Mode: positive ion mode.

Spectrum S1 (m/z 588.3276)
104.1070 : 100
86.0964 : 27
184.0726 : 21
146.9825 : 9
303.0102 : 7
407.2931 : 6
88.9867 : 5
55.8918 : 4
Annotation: Ion C27H52NNaO9P+, likely [M+Na]+ of C27H52NO9P; structure open. (p = 0.79). Retention 4.7 min.
Fragment ions: 86.0964 C5H12N+ | 88.9867 C2HO4+ | 104.1070 C5H14NO+ | 146.9825 C2H5NaO4P+

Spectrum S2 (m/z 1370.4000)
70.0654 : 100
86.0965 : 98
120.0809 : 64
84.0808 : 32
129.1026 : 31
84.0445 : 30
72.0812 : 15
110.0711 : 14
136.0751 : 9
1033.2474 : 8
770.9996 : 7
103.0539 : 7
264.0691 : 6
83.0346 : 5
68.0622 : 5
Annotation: By mass alone: 129.1026 C6H13N2O+, 120.0809 C8H10N+, 110.0711 C5H8N3+, 103.0539 C8H7+, 86.0965 C5H12N+, 84.0808 C5H10N+, 84.0445 C4H6NO+, 72.0812 C4H10N+, 70.0654 C4H8N+. Often a marker: 120.0809 (phenylalanine immonium), 86.0965 (leucine or isoleucine immonium), 84.0808 (lysine or pipecolate immonium); isomers are possible. No confident formula. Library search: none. Retention 4.7 min.

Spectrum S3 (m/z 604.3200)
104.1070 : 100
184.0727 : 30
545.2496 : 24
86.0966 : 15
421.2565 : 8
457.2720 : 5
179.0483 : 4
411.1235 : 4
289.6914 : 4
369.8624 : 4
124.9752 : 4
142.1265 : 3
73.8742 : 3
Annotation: Ion formula probably C27H52NNaO10P+. Another ion of the same compound would help confirm this. (p = 0.58). Retention 4.8 min.
Fragment ions: 86.0966 C5H12N+ | 104.1070 C5H14NO+ | 179.0483 C13H7O+ | 421.2565 C22H38NaO6+ | 457.2720 C24H42O6P+ | 545.2496 C24H43NaO10P+ (loss of C3H9N)

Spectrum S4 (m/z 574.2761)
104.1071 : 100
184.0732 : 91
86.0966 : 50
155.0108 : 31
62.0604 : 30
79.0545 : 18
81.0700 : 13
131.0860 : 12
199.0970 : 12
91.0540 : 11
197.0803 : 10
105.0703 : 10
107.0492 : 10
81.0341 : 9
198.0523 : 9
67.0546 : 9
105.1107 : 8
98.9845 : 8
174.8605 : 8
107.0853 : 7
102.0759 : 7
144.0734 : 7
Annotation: By mass alone: 131.0860 C10H11+, 107.0853 C8H11+, 107.0492 C7H7O+, 105.0703 C8H9+, 104.1071 C5H14NO+, 91.0540 C7H7+, 86.0966 C5H12N+, 81.0700 C6H9+, 81.0341 C5H5O+, 79.0545 C6H7+, 67.0546 C5H7+, 62.0604 C2H8NO+. Often a marker: 104.1071 (choline); isomers are possible. Ranked ion formulas (unconfirmed): C27H45NO10P+ 0.10. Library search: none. Retention 4.8 min.

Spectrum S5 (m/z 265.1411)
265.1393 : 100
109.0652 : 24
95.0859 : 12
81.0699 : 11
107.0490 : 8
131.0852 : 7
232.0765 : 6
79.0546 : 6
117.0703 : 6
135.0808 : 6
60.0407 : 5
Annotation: By mass alone: 131.0852 C10H11+, 109.0652 C7H9O+, 95.0859 C7H11+, 81.0699 C6H9+, 79.0546 C6H7+. Ranked ion formulas (unconfirmed): C13H22NaO4+ 0.15. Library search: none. Retention 4.9 min.

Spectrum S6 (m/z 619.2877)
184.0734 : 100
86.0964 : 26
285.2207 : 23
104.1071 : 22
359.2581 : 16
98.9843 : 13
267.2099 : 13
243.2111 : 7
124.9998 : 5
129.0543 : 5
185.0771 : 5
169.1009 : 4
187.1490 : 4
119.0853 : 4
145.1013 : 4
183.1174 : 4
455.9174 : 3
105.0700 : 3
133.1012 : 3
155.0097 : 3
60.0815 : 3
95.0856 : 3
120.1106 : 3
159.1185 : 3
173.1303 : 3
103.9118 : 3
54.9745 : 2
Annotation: By mass alone: 104.1071 C5H14NO+, 86.0964 C5H12N+. Often a marker: 104.1071 (choline); isomers are possible. No confident formula. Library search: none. Retention 4.9 min.

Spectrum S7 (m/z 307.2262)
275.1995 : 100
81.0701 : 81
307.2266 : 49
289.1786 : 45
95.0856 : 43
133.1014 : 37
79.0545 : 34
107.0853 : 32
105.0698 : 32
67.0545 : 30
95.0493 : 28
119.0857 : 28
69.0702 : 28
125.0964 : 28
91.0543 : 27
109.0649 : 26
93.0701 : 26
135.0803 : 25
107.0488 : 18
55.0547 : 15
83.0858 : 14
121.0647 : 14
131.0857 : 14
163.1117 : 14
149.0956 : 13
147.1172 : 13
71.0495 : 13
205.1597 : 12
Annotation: The ion is C19H31O3+. (p = 1.00). Retention 4.9 min.
Fragment ions: 55.0547 C4H7+ | 67.0545 C5H7+ | 69.0702 C5H9+ | 71.0495 C4H7O+ | 79.0545 C6H7+ | 81.0701 C6H9+ | 83.0858 C6H11+ | 91.0543 C7H7+ | 93.0701 C7H9+ | 95.0493 C6H7O+ | 95.0856 C7H11+ | 105.0698 C8H9+ | 107.0488 C7H7O+ | 107.0853 C8H11+ | 109.0649 C7H9O+ | 119.0857 C9H11+ | 121.0647 C8H9O+ | 125.0964 C8H13O+ | 131.0857 C10H11+ | 133.1014 C10H13+ | 135.0803 C9H11O+ | 147.1172 C11H15+ | 149.0956 C10H13O+ | 163.1117 C11H15O+ | 205.1597 C14H21O+ | 307.2266 C19H31O3+ (precursor)

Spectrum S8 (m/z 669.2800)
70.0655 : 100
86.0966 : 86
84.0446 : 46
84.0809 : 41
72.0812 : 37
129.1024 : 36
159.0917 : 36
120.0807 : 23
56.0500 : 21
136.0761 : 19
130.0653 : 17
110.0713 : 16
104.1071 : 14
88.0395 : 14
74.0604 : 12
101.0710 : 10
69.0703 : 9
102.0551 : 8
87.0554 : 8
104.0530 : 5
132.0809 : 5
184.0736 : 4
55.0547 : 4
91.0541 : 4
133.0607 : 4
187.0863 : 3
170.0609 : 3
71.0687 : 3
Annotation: By mass alone: 159.0917 C10H11N2+, 136.0761 C8H10NO+, 130.0653 C9H8N+, 129.1024 C6H13N2O+, 120.0807 C8H10N+, 110.0713 C5H8N3+, 104.1071 C5H14NO+, 102.0551 C4H8NO2+, 101.0710 C4H9N2O+, 88.0395 C3H6NO2+, 87.0554 C3H7N2O+, 86.0966 C5H12N+, 84.0809 C5H10N+, 84.0446 C4H6NO+, 74.0604 C3H8NO+, 72.0812 C4H10N+, 70.0655 C4H8N+, 69.0703 C5H9+, 56.0500 C3H6N+. Often a marker: 159.0917 (tryptophan immonium), 136.0761 (tyrosine immonium), 130.0653 (indole methylene); isomers are possible. Ranked ion formulas (unconfirmed): C38H41N2O9+ 0.21. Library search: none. Retention 5.0 min.

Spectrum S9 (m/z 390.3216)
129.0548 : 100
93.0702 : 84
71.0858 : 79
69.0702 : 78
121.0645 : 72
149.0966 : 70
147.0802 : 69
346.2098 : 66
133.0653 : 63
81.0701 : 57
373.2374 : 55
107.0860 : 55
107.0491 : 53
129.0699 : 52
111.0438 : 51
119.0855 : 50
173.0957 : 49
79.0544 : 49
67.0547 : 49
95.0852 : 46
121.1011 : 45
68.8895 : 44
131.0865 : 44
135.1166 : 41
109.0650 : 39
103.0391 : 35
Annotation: Ion formula probably C21H44NO5+. (p = 0.52). Retention 5.1 min.
Fragment ions: 67.0547 C5H7+ | 69.0702 C5H9+ | 71.0858 C5H11+ | 79.0544 C6H7+ | 81.0701 C6H9+ | 93.0702 C7H9+ | 95.0852 C7H11+ | 103.0391 C4H7O3+ | 107.0491 C7H7O+ | 107.0860 C8H11+ | 109.0650 C7H9O+ | 111.0438 C6H7O2+ | 119.0855 C9H11+ | 121.0645 C8H9O+ | 121.1011 C9H13+ | 129.0548 C6H9O3+ | 129.0699 C10H9+ | 131.0865 C10H11+ | 133.0653 C9H9O+ | 135.1166 C10H15+ | 147.0802 C10H11O+ | 149.0966 C10H13O+ | 173.0957 C12H13O+

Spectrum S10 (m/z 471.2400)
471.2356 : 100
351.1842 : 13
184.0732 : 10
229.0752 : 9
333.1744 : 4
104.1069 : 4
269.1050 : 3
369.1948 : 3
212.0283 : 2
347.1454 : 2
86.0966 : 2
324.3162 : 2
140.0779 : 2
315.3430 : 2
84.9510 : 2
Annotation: By mass alone: 104.1069 C5H14NO+, 86.0966 C5H12N+. Often a marker: 104.1069 (choline); isomers are possible. No confident formula. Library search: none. Retention 5.2 min.

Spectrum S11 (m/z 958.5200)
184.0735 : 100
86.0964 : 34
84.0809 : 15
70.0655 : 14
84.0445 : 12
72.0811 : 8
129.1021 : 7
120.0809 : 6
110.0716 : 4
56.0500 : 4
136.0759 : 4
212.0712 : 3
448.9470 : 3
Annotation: By mass alone: 120.0809 C8H10N+, 86.0964 C5H12N+, 84.0809 C5H10N+, 84.0445 C4H6NO+, 72.0811 C4H10N+, 70.0655 C4H8N+. No confident formula. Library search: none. Retention 5.2 min.

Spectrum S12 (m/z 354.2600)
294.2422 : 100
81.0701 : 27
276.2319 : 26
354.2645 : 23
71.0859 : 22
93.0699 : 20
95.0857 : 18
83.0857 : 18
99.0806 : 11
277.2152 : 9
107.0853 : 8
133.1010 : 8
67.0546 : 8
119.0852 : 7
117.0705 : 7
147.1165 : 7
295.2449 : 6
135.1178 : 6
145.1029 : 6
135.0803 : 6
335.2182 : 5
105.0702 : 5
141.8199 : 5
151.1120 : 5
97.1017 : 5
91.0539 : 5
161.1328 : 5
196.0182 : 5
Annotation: By mass alone: 151.1120 C10H15O+, 147.1165 C11H15+, 133.1010 C10H13+, 119.0852 C9H11+, 117.0705 C9H9+, 107.0853 C8H11+, 105.0702 C8H9+, 99.0806 C6H11O+, 95.0857 C7H11+, 93.0699 C7H9+, 83.0857 C6H11+, 81.0701 C6H9+, 71.0859 C5H11+, 67.0546 C5H7+. No confident formula. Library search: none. Retention 5.2 min.

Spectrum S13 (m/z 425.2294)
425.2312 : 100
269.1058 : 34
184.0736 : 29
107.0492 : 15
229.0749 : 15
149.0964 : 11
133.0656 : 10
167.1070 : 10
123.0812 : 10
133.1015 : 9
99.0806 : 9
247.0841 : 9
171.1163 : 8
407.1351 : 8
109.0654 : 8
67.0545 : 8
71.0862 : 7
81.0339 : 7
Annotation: By mass alone: 171.1163 C13H15+, 149.0964 C10H13O+, 133.1015 C10H13+, 123.0812 C8H11O+, 109.0654 C7H9O+, 107.0492 C7H7O+, 99.0806 C6H11O+, 81.0339 C5H5O+, 71.0862 C5H11+, 67.0545 C5H7+. No confident formula. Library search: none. Retention 5.3 min.

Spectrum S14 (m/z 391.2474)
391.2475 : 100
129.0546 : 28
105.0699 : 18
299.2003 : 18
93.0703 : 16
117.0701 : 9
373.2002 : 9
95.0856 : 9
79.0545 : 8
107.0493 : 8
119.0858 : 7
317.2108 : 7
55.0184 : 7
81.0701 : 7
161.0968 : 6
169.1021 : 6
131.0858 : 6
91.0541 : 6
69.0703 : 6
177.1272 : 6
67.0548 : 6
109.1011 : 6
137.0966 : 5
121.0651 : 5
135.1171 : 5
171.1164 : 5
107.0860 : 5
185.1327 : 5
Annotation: Ion formula probably C23H35O5+. (p = 0.69). Retention 5.3 min.
Fragment ions: 55.0184 C3H3O+ | 67.0548 C5H7+ | 69.0703 C5H9+ | 79.0545 C6H7+ | 81.0701 C6H9+ | 91.0541 C7H7+ | 93.0703 C7H9+ | 95.0856 C7H11+ | 105.0699 C8H9+ | 107.0493 C7H7O+ | 107.0860 C8H11+ | 109.1011 C8H13+ | 117.0701 C9H9+ | 119.0858 C9H11+ | 121.0651 C8H9O+ | 129.0546 C6H9O3+ | 131.0858 C10H11+ | 135.1171 C10H15+ | 137.0966 C9H13O+ | 161.0968 C11H13O+ | 169.1021 C13H13+ | 171.1164 C13H15+ | 177.1272 C12H17O+ | 185.1327 C14H17+ | 299.2003 C20H27O2+ (loss of C3H8O3) | 317.2108 C20H29O3+ (loss of C3H6O2) | 391.2475 C23H35O5+ (precursor)
Chance of each structure: CCCCCC(O)C=CC1C=CC(=O)C1CC=CCCCC(=O)OC(CO)CO as [M+H-H2O]+ (0.07) | CCCCCC(O)C=CC1C2CC(OO2)C1CC=CCCCC(=O)OCC(O)CO as [M+H-2H2O]+ (0.04) | CCCCCC(O)C=CC1C(=O)C=CC1CC=CCCCC(=O)OC(CO)CO as [M+H-H2O]+ (0.04) | not listed (0.85)

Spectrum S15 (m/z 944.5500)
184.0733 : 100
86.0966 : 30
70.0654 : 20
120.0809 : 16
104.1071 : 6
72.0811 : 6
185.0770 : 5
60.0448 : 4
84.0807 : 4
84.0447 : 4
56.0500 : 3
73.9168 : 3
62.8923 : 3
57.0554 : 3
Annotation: By mass alone: 120.0809 C8H10N+, 104.1071 C5H14NO+, 86.0966 C5H12N+, 72.0811 C4H10N+, 70.0654 C4H8N+. Often a marker: 120.0809 (phenylalanine immonium), 70.0654 (proline immonium); isomers are possible. No confident formula. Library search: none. Retention 5.3 min.

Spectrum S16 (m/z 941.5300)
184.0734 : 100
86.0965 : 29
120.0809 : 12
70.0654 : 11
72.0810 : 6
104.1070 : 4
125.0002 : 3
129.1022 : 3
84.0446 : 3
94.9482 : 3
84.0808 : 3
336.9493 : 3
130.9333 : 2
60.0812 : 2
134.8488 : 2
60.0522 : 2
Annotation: By mass alone: 120.0809 C8H10N+, 86.0965 C5H12N+, 72.0810 C4H10N+, 70.0654 C4H8N+. No confident formula. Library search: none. Retention 5.4 min.

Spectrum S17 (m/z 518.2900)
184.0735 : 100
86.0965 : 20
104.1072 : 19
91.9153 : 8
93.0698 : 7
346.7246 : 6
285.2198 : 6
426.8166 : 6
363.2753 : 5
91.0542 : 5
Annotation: By mass alone: 104.1072 C5H14NO+, 93.0698 C7H9+, 91.0542 C7H7+, 86.0965 C5H12N+. Often a marker: 104.1072 (choline); isomers are possible. No confident formula. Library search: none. Retention 5.5 min.

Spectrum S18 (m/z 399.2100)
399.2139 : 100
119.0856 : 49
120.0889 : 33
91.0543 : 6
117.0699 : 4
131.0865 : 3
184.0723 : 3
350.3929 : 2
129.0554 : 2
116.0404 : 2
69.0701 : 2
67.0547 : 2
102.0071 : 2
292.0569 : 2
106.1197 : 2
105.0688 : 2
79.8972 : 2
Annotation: By mass alone: 119.0856 C9H11+, 117.0699 C9H9+, 91.0543 C7H7+. Ranked ion formulas (unconfirmed): C17H32N2NaO7+ 0.18. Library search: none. Retention 5.5 min.

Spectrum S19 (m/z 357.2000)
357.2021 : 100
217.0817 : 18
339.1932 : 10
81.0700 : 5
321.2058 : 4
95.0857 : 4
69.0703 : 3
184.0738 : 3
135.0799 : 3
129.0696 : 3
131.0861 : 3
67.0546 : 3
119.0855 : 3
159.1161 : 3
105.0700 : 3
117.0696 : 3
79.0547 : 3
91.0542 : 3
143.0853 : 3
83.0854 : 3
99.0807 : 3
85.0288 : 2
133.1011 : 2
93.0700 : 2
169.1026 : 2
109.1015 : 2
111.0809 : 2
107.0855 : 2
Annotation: By mass alone: 143.0853 C11H11+, 133.1011 C10H13+, 131.0861 C10H11+, 129.0696 C10H9+, 119.0855 C9H11+, 117.0696 C9H9+, 111.0809 C7H11O+, 109.1015 C8H13+, 107.0855 C8H11+, 105.0700 C8H9+, 99.0807 C6H11O+, 95.0857 C7H11+, 93.0700 C7H9+, 91.0542 C7H7+, 85.0288 C4H5O2+, 83.0854 C6H11+, 81.0700 C6H9+, 79.0547 C6H7+, 69.0703 C5H9+, 67.0546 C5H7+. No confident formula. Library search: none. Retention 5.6 min.

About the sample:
Organism: Mus musculus
Acquired on: Q Exactive
Preparation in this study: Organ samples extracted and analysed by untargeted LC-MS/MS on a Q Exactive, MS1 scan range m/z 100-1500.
Material: heart
Sex: female
Project: ABX 3D Mouse Plates 22-28
